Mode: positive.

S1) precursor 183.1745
strong (>30%): 81.0720 95.0857 [C7H11+] 109.1027 [C8H13+]
medium (5-30%): 85.0996 [C6H13+] 96.0837 97.1044 99.1175 [C7H15+] 109.0773 113.0962 [C7H13O+] 123.1158 [C9H15+]
Best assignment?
Ion C12H23O+, likely [M+H]+ of C12H22O; structure open. A better scan would help confirm this. Eluted at 6.3 min.
Chance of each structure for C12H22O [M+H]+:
  Geosmin, CC1CCCC2(C)CCCCC12O, p=20%
  11-methylspiro[5.5]undecan-5-ol, CC1CCCCC12CCCCC2O, p=4%
  4,8-dimethyl-1,2,3,4,4a,5,6,7,8,8a-decahydronaphthalen-2-ol, CC1CC(O)CC2C(C)CCCC12, p=3%
  other, p=73%

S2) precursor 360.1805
strong (>30%): 163.0758 [C10H11O2+]
medium (5-30%): 105.0344 [C7H5O+] 164.0831
weak (<5%): 105.0070 143.1133 150.0598 163.0021 165.0769 [C6H13O5+] 343.1697 358.2727
What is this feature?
[M+NH4]+ of C20H22O5; best candidate, uncertain: Di(propylene glycol) dibenzoate, CC(COCC(C)OC(=O)c1ccccc1)OC(=O)c1ccccc1. Likely class: Benzene and substituted derivatives. Eluted at 5.9 min.
Chance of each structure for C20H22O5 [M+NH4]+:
  Di(propylene glycol) dibenzoate, CC(COCC(C)OC(=O)c1ccccc1)OC(=O)c1ccccc1, p=61%
  2-(2-benzoyloxypropoxy)propyl benzoate, CC(COC(=O)c1ccccc1)OCC(C)OC(=O)c1ccccc1, p=14%
  2-(1-benzoyloxypropan-2-yloxy)propyl benzoate, CC(COC(=O)c1ccccc1)OC(C)COC(=O)c1ccccc1, p=6%
  3-(3-benzoyloxypropoxy)propyl benzoate, O=C(OCCCOCCCOC(=O)c1ccccc1)c1ccccc1, p=4%
  other, p=15%

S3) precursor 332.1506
strong (>30%): 149.0593 [C9H9O2+]
medium (5-30%): 105.0374 150.0631 277.1789 295.2329
weak (<5%): 139.1095 148.9673 150.0321 171.1057 173.1140
Which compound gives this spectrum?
Ion formula C18H22NO5+; adduct and structure open. A better scan would help confirm this. Eluted at 5.4 min.
Chance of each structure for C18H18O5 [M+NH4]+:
  Diethylene glycol dibenzoate, O=C(OCCOCCOC(=O)c1ccccc1)c1ccccc1, p=30%
  other, p=70%

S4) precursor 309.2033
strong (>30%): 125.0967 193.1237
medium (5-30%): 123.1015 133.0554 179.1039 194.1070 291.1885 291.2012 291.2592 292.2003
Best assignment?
Ion formula C18H29O4+; adduct and structure open. A better scan would help confirm this. Eluted at 5.8 min.

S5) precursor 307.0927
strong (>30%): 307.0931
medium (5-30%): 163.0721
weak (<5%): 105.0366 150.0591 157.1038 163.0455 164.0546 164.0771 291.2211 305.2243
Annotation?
Best ion formula, uncertain: C17H16NaO4+. Eluted at 5.9 min.

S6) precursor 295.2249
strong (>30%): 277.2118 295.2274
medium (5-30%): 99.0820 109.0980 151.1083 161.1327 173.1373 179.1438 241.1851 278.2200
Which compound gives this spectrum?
Ion C18H31O3+, likely [M+H]+ of C18H30O3; structure open. Eluted at 6.1 min.

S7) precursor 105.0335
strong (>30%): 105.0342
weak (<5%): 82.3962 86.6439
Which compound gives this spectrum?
Best ion formula, uncertain: C7H5O+. Possibly formed in the source. Eluted at 6.0 min.

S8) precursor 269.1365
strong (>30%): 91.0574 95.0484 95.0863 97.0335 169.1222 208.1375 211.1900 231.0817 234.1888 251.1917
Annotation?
By mass alone: 95.0863 C7H11+. Eluted at 5.1 min.

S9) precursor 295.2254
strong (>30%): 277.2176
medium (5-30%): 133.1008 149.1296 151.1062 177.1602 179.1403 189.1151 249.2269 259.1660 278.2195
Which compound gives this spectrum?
Ion formula C18H31O3+; adduct and structure open. Much of the strong signal is not assigned to this ion. Eluted at 5.3 min.

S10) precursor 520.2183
strong (>30%): 149.0612 [C9H9O2+] 293.1001 [C15H17O6+]
medium (5-30%): 109.0712 150.0659 184.0727 193.0850 [C11H13O3+] 337.1036 337.1346 503.1583 503.1829
What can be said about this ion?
Ion C26H34NO10+, likely [M+NH4]+ of C26H30O10; structure open. Likely class: Benzene and substituted derivatives. A better scan would help confirm this. Eluted at 5.6 min.
Chance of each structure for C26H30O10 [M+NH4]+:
  O=C(CCC(=O)OCCOCCOC(=O)c1ccccc1)OCCOCCOC(=O)c1ccccc1 (in silico), p=19%
  other, p=81%

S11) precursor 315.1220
strong (>30%): 149.0601 [C9H9O2+ (piece *CCOC(=O)c1ccccc1)]
medium (5-30%): 105.0321 [C7H5O+ benzoyl] 150.0621
weak (<5%): 280.2338
Identity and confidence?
Likely Diethylene glycol dibenzoate, O=C(OCCOCCOC(=O)c1ccccc1)c1ccccc1 (C18H18O5, [M+H]+). Eluted at 6.0 min.
Chance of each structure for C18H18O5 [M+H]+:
  Diethylene glycol dibenzoate, O=C(OCCOCCOC(=O)c1ccccc1)c1ccccc1, p=84%
  other, p=16%

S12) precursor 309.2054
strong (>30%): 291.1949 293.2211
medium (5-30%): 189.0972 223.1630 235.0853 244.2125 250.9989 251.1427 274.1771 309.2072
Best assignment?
Best ion formula, uncertain: C18H29O4+. A better scan would help confirm this. Much of the strong signal is not assigned to this ion. Eluted at 5.2 min.

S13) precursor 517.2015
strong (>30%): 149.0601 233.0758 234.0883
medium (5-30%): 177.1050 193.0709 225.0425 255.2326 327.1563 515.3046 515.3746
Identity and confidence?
Best ion formula, uncertain: C27H33O10+. A better scan would help confirm this. Eluted at 5.9 min.

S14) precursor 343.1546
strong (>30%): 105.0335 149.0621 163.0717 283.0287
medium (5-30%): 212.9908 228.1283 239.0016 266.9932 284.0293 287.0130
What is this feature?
Best ion formula, uncertain: C20H23O5+. Much of the strong signal is not assigned to this ion. Eluted at 5.4 min.

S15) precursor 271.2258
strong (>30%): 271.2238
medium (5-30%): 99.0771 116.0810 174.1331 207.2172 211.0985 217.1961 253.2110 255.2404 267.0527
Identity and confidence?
Best ion formula, uncertain: C16H31O3+. A better scan would help confirm this. Eluted at 5.9 min.

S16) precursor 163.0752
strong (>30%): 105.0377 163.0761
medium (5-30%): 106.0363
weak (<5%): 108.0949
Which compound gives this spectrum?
Best ion formula, uncertain: C10H11O2+. A better scan would help confirm this. Eluted at 5.9 min.

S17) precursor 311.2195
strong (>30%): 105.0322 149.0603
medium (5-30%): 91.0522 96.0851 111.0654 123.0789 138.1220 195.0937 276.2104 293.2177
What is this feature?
Ion formula C18H31O4+; adduct and structure open. A better scan would help confirm this. Much of the strong signal is not assigned to this ion. Eluted at 5.5 min.

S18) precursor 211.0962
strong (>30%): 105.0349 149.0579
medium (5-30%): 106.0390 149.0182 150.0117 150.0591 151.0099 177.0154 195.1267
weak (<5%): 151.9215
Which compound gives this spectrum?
Ion formula C11H15O4+; adduct and structure open. A better scan would help confirm this. Much of the strong signal is not assigned to this ion. Eluted at 5.7 min.

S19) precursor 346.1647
strong (>30%): 149.0604 [C9H9O2+] 163.0748 [C10H11O2+]
medium (5-30%): 164.0792
weak (<5%): 119.0175 196.9881 230.1952 249.1710 285.0664 333.1618 344.1522
Identity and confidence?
Best ion formula, uncertain: C19H24NO5+. A better scan would help confirm this. Eluted at 5.8 min.

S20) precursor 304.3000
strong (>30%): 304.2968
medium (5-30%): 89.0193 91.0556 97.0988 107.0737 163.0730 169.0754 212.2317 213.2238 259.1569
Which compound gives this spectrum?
Best ion formula, uncertain: C21H38N+. Eluted at 5.9 min.

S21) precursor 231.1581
strong (>30%): 101.0228 [C4H5O3+] 157.0874 [C8H13O3+ (piece *C(=O)CCC(=O)OCCCC)]
medium (5-30%): 97.1044 175.0966 [C8H15O4+ (piece *OC(=O)CCC(=O)OCCCC)]
weak (<5%): 104.9731 118.9855 119.0326 121.0365 159.0879 229.1210
What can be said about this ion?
Likely Dibutyl succinate, CCCCOC(=O)CCC(=O)OCCCC (C12H22O4, [M+H]+). Likely class: Fatty Acyls. Eluted at 5.7 min.
Chance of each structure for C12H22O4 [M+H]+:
  Dibutyl succinate, CCCCOC(=O)CCC(=O)OCCCC, p=81%
  other, p=19%

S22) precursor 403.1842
strong (>30%): 163.0749 [C10H11O2+]
medium (5-30%): 105.0334 [C7H5O+] 164.0782
weak (<5%): 165.0820 343.1487
Best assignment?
Best ion formula, uncertain: C21H27N2O6+. Eluted at 6.1 min.

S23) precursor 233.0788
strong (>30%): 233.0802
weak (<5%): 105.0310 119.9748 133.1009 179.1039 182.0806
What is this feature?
Best ion formula, uncertain: C11H14NaO4+. Another ion of the same compound would help confirm this. Eluted at 5.6 min.

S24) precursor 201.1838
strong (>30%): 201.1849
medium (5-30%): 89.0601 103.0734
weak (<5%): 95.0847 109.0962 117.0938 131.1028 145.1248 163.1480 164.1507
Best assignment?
Best ion formula, uncertain: C12H25O2+. Eluted at 6.3 min.

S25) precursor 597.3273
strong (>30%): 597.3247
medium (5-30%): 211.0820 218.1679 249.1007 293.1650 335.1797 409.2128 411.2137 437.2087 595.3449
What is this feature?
Best ion formula, uncertain: C29H50NaO11+. Another ion of the same compound would help confirm this. Eluted at 5.2 min.

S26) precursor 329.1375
strong (>30%): 149.0584 [C9H9O2+] 163.0757 [C10H11O2+]
medium (5-30%): 105.0333 [C7H5O+] 119.0501 [C8H7O+] 163.0446 164.0569 164.0805
weak (<5%): 95.0879 126.1367 149.0998
Best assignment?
Best ion formula, uncertain: C19H21O5+. A better scan would help confirm this. Eluted at 5.7 min.

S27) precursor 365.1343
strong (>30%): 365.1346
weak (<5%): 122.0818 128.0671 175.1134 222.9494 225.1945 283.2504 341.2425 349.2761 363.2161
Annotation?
Ion formula C20H22NaO5+; adduct and structure open. Another ion of the same compound would help confirm this. Eluted at 5.9 min.

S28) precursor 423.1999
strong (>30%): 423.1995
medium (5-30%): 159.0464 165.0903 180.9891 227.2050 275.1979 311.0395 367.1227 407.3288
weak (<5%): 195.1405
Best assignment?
Ion formula C20H32NaO8+; adduct and structure open. Another ion of the same compound would help confirm this. Eluted at 6.3 min.

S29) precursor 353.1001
strong (>30%): 233.0773 [C11H14NaO4+] 353.1036 [precursor]
medium (5-30%): 161.1277 165.0402 [C5H9O6+] 195.1095 234.0879 285.0988 319.2477 331.1920 351.2226
Annotation?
Ion C18H18NaO6+, likely [M+Na]+ of C18H18O6; structure open. A better scan would help confirm this. Eluted at 5.6 min.
Chance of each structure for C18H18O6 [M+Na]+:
  O=C(OCCOCCOC(=O)c1ccccc1O)c1ccccc1 (in silico), p=18%
  other, p=82%

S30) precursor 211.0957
strong (>30%): 149.0592 [C9H9O2+ (piece *CCOC(=O)c1ccccc1)]
medium (5-30%): 105.0163 105.0342 [C7H5O+ benzoyl] 148.9972 150.0660 175.1377
weak (<5%): 110.0665 149.9693 150.0454 183.1512
What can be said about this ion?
Likely 2-(2-Hydroxyethoxy)ethyl benzoate, O=C(OCCOCCO)c1ccccc1 (C11H14O4, [M+H]+). Likely class: Benzene and substituted derivatives. Eluted at 6.3 min.
Chance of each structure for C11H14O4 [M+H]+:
  2-(2-Hydroxyethoxy)ethyl benzoate, O=C(OCCOCCO)c1ccccc1, p=74%
  other, p=26%

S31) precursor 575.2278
strong (>30%): 261.1105 337.1020 [C18H18NaO5+]
medium (5-30%): 262.1158 338.1025 365.1373
weak (<5%): 185.0359 243.0852 259.0944 263.1645 343.0696
Best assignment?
Best ion formula, uncertain: C31H36NaO9+. Eluted at 5.7 min.

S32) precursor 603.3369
strong (>30%): 227.1268 [C12H19O4+] 365.1421 [C15H25O10+] 397.2207 [C21H33O7+] 415.2314 [C21H35O8+] 567.3131 [C30H47O10+] 585.3256 [C30H49O11+]
medium (5-30%): 245.1394 [C12H21O5+] 416.2374 568.3309 586.3119
What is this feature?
Best ion formula, uncertain: C30H51O12+. Eluted at 5.2 min.

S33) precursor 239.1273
strong (>30%): 105.0347 [C7H5O+] 117.0874 163.0762 [C10H11O2+]
medium (5-30%): 99.0769 149.1340 [C11H17+] 164.0724 215.0228 221.1257 239.1270 [precursor]
weak (<5%): 149.9305
Which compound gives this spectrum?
Ion C13H19O4+, likely [M+H]+ of C13H18O4; structure open. Likely class: Benzene and substituted derivatives. A better scan would help confirm this. Eluted at 6.4 min.

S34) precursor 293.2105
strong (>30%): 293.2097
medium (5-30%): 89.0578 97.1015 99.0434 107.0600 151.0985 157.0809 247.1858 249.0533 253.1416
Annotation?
Best ion formula, uncertain: C18H29O3+. A better scan would help confirm this. Eluted at 5.7 min.

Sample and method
Organism or sample type: Homo sapiens
Instrument: maXis
Study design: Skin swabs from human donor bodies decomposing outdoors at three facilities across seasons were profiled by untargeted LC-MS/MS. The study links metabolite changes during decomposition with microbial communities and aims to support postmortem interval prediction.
Extract: 80% methanol
Treatment: decomposition of donor body outdoors
Clinical group: deceased
Method: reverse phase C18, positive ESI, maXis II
Material: skin swab
Project: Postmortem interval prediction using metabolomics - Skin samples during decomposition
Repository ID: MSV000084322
